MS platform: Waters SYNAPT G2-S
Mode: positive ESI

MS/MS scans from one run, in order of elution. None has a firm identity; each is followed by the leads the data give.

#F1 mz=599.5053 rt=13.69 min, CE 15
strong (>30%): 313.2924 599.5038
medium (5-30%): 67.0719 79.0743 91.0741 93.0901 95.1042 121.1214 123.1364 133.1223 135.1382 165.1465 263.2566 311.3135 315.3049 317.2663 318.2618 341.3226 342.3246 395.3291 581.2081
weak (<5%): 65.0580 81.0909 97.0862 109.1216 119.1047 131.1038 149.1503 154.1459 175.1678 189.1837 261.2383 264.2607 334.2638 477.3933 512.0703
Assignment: Tentative composition C37H68NaO4+. This ion alone may not settle the call.

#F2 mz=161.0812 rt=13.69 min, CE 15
strong (>30%): 118.0624
medium (5-30%): 90.0666 92.0477 102.0681 103.0752 [C5H11O2+ loss of C2H2O2] 133.0831 133.0881 134.0909 136.0829 161.0780
weak (<5%): 105.0905 [C5H13O2+ loss of C2O2]
Assignment: Likely formula C7H12O4 ([M+H]+, ion C7H13O4+). This scan alone may not settle the call. Confidence 0.71.

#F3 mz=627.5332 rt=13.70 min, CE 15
strong (>30%): 341.3208 [C25H41+] 627.5334 [C41H71O4+ precursor]
medium (5-30%): 67.0726 342.3256
weak (<5%): 80.0787 81.0891 91.0732 [C4H11O2+] 95.1055 105.0894 [C5H13O2+] 117.0933 118.8403 119.1081 122.9672 123.8378 131.1048 [C7H15O2+] 133.1211 [C7H17O2+] 142.0144 151.1718 153.0068 155.1040 171.1402 203.1989 [C12H27O2+] 210.1041 241.2109 267.2288 [C17H31O2+] 288.7112 333.0025 343.3230 343.3311 386.8590 396.3322 413.4677 422.8085 462.2806 513.0895 547.4890 [C39H63O+ loss of C2H8O3]
Assignment: Tentative composition C41H71O4+. This scan alone may not settle the call. Confidence 0.72.

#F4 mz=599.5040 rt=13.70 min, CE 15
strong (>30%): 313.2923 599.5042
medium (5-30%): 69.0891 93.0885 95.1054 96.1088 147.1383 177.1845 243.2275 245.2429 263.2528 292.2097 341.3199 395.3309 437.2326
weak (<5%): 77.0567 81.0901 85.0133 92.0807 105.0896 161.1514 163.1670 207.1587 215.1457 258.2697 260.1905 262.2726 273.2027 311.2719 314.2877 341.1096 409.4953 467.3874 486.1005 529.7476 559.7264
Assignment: Tentative composition C37H68NaO4+. This ion alone may not settle the call.

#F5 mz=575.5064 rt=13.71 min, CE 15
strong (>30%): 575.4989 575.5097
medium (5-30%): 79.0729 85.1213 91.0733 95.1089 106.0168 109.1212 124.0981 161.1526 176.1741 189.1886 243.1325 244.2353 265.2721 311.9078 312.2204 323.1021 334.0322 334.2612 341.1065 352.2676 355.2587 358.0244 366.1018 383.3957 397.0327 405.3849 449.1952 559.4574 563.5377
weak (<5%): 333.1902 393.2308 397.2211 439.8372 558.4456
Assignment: Not annotated.

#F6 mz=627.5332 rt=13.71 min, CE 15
strong (>30%): 341.3203 [C25H41+] 627.5338 [C41H71O4+ precursor]
medium (5-30%): 81.0891 91.0739 [C4H11O2+] 105.0899 [C5H13O2+] 119.1055 [C6H15O2+] 131.1073 [C7H15O2+] 133.1219 [C7H17O2+] 264.2888 342.3250 395.3282 [C28H43O+]
weak (<5%): 57.0879 79.0735 109.1240 119.1088 128.1321 133.0881 143.1084 145.1205 [C8H17O2+] 149.1173 157.1240 159.1383 [C9H19O2+] 171.1401 172.1451 185.1546 [C11H21O2+] 197.1434 268.2307 269.2423 276.8859 287.2494 343.3251 355.2121 365.8312 474.5152 550.2686 613.1984
Assignment: Tentative composition C41H71O4+. This scan alone may not settle the call. Confidence 0.72.

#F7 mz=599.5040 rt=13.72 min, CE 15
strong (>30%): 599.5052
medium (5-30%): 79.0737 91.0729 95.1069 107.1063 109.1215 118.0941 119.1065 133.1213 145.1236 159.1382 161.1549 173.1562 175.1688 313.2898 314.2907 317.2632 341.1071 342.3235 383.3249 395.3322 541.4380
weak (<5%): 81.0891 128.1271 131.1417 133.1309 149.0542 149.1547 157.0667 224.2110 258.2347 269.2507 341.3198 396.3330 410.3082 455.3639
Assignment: Tentative composition C37H68NaO4+. This ion alone may not settle the call.

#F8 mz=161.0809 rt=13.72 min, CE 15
strong (>30%): 90.0667 115.9973 118.0603 161.0794 [C7H13O4+ precursor]
medium (5-30%): 119.0691 [C5H11O3+ loss of C2H2O] 133.0861 [C6H13O3+ loss of CO] 135.0873 148.1311
Assignment: Likely formula C7H12O4 ([M+H]+, ion C7H13O4+). This scan alone may not settle the call. Confidence 0.71.
